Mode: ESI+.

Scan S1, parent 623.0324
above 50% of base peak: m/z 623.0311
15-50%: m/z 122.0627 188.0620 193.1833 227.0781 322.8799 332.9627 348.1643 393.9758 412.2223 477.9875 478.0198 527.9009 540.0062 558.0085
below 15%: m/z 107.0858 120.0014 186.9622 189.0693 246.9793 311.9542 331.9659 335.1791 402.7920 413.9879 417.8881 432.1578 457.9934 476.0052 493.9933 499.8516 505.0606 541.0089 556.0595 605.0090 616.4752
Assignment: Neutral losses: C5H7NO3 to 493.9933. Small ions: 107.0858 C8H11+. Formula: undetermined. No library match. Eluted at 1.6 min.

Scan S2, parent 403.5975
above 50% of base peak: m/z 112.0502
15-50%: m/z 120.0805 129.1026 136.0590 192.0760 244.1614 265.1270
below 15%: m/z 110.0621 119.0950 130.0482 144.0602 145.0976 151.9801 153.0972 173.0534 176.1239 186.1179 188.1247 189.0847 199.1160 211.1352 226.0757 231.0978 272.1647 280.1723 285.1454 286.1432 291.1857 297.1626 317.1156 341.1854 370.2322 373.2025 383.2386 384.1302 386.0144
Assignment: Small ions: 129.1026 C6H13N2O+, 120.0805 C8H10N+. Commonly read as 120.0805 (phenylalanine immonium), though other structures fit. Formula: undetermined. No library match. Eluted at 3.0 min.

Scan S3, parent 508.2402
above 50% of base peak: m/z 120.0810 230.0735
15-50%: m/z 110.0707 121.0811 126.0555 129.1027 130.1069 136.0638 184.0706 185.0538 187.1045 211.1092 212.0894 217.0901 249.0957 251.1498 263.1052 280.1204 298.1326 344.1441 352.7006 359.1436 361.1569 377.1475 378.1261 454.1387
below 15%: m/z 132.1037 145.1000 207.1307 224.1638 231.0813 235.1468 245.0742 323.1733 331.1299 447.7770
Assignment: Small ions: 129.1027 C6H13N2O+, 126.0555 C6H8NO2+, 120.0810 C8H10N+. Commonly read as 120.0810 (phenylalanine immonium), though other structures fit. Formula: undetermined. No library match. Eluted at 3.7 min.

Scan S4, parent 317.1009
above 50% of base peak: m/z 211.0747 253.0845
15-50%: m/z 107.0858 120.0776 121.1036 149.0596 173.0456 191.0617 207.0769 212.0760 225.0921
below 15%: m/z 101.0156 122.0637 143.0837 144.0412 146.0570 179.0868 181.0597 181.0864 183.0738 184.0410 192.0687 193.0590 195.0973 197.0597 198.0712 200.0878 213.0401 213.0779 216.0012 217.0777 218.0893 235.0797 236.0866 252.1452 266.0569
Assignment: Ion C17H17O6+, likely [M+H]+ of C17H16O6; structure open. Eluted at 4.2 min.

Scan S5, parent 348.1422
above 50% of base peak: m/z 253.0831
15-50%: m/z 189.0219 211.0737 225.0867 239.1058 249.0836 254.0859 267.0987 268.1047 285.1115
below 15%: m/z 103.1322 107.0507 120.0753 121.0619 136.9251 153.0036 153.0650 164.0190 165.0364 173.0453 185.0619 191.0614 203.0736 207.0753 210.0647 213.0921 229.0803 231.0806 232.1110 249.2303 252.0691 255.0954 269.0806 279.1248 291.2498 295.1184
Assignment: Ion formula probably C18H22NO6+. Eluted at 4.4 min.

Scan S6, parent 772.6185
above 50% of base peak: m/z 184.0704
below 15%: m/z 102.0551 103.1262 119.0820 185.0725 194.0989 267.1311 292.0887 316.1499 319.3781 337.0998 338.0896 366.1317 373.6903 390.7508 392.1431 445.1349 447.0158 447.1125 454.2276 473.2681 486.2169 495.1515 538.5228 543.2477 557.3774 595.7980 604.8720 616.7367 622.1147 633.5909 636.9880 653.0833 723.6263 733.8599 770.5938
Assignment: Ion formula probably C44H87NO7P+. Eluted at 5.0 min.

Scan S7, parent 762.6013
above 50% of base peak: m/z 184.0712
15-50%: m/z 185.0755
below 15%: m/z 133.0556 152.0685 155.0318 191.1168 204.0838 219.1418 226.0999 245.0589 312.7802 322.2698 336.3051 346.2718 [C22H36NO2+] 347.3084 349.1669 350.1668 360.3053 389.1967 409.0324 425.0878 437.1902 451.1913 453.1527 462.9764 540.8464 558.9327 560.2165 569.9178 570.9006 592.3296 602.3429 603.3972 652.0380 660.9156 760.5807
Assignment: Ion formula probably C42H85NO8P+. This scan alone may not settle the call. Confidence 0.77. Eluted at 5.5 min.

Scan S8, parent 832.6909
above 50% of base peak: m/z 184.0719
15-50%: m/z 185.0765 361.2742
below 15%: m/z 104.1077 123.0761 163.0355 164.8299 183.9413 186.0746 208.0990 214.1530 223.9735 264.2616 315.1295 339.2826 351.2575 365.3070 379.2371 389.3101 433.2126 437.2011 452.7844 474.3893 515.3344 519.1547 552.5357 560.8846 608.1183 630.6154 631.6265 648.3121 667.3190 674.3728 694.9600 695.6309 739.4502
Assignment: Tentatively the lipid SM 42:1;O3 (C47H95N2O7P, [M+H]+). What was isolated is the M+1 isotope of that ion. Confidence 0.52. Eluted at 5.5 min.

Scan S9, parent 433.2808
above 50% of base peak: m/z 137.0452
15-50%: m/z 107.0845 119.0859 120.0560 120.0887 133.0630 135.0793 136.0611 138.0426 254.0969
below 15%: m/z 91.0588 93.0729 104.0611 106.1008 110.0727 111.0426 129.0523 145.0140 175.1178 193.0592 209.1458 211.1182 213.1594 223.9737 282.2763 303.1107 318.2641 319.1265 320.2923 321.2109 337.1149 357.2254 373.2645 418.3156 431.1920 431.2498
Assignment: Small ions: 119.0859 C9H11+, 107.0845 C8H11+. Formula: undetermined. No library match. Eluted at 5.7 min.

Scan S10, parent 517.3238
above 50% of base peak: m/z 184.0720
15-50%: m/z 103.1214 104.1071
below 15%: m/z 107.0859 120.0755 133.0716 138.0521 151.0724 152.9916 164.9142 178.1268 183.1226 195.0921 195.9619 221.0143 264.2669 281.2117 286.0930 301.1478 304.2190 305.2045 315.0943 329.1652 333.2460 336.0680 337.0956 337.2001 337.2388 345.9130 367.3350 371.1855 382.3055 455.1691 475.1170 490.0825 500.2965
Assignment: Neutral losses: NH3 to 500.2965. Small ions: 107.0859 C8H11+, 104.1071 C5H14NO+, 103.1214 C5H15N2+. Commonly read as 104.1071 (choline), though other structures fit. Formula: undetermined. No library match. Eluted at 5.7 min.

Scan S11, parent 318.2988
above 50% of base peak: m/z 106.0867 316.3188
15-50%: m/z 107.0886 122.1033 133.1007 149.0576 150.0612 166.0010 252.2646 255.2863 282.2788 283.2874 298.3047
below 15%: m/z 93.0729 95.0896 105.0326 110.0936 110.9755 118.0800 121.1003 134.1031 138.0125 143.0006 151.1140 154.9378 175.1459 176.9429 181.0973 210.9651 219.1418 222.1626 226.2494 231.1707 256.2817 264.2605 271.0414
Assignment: Ion formula probably C18H40NO3+. Some main peaks are unassigned, so the spectrum may be mixed. Eluted at 6.2 min.

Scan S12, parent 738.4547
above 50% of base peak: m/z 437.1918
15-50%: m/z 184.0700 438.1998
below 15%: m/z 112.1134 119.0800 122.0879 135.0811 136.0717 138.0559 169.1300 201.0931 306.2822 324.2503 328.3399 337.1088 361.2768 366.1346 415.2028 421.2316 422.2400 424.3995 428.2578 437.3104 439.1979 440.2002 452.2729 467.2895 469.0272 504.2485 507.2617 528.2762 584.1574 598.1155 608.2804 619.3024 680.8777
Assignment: Small ions: 135.0811 C9H11O+, 119.0800 C4H11N2O2+. Formula: undetermined. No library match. Eluted at 6.2 min.

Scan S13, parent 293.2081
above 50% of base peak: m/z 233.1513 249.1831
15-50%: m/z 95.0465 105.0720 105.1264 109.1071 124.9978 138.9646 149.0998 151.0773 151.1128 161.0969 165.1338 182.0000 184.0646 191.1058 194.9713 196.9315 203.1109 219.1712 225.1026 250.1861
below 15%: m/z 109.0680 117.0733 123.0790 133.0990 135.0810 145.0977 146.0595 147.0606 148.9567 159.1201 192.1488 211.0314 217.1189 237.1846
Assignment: Ion formula probably C18H29O3+. This scan alone may not settle the call. Some main peaks are unassigned, so the spectrum may be mixed. Eluted at 6.4 min.

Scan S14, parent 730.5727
above 50% of base peak: m/z 184.0717 339.2869 [C21H39O3+]
15-50%: m/z 392.2873
below 15%: m/z 104.1050 107.0838 111.1180 121.0840 139.1076 149.1338 186.0706 207.2511 213.1216 296.2898 309.2919 327.1199 332.3199 337.2728 [C21H37O3+] 340.2888 352.1449 365.1343 371.1703 387.2070 393.2920 426.3141 [C24H45NO3P+] 437.0028 438.1895 449.3226 459.2440 485.2625 544.3703 [C29H55NO6P+ loss of C12H26O] 547.3288 579.1712 589.5703 591.5764 592.5700 605.3716
Assignment: Ion formula probably C41H81NO7P+. Confidence 0.74. Eluted at 6.4 min.

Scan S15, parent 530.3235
above 50% of base peak: m/z 389.3012 [C25H41O3+ loss of C2H8NO4P]
15-50%: m/z 95.0856 [C7H11+] 104.1069 [C5H14NO+] 107.0857 [C8H11+] 117.0688 [C9H9+] 181.0301 184.0714 195.0018 258.2797 [C16H36NO+] 261.1573 340.2935 390.3063 424.8206
below 15%: m/z 91.0539 [C7H7+] 98.9860 105.0712 119.0863 121.1005 [C9H13+] 139.1096 140.1455 173.1303 175.1253 177.1674 190.1641 210.1282 [C15H16N+] 216.0623 [C5H15NO6P+] 217.1914 221.0672 [C11H11NO4+•] 226.1772 272.2531 312.2982 321.2048 [C19H29O4+] 327.2955 342.3080 393.4154 397.2335
Assignment: Ion formula probably C27H49NO7P+. This scan alone may not settle the call. Confidence 0.59. Eluted at 6.7 min.

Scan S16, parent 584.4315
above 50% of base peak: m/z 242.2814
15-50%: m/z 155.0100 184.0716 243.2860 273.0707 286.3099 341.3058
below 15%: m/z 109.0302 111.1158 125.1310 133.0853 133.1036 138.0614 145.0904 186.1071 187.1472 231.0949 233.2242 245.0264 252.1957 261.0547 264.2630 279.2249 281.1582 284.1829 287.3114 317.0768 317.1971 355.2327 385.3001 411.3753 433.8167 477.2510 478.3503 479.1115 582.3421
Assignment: Small ions: 125.1310 C9H17+, 111.1158 C8H15+. Formula: undetermined. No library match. Eluted at 6.8 min.

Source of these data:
Sample origin: Homo sapiens
Acquired on: maXis
Run details: dose: pH 7; clinical group: cystic fibrosis; material: cystic fibrosis sputum; treatment: culture in medium at set pH
Data set: WinCF pH Experiment Dec 2015
Keywords: Cystic Fibrosis
Repository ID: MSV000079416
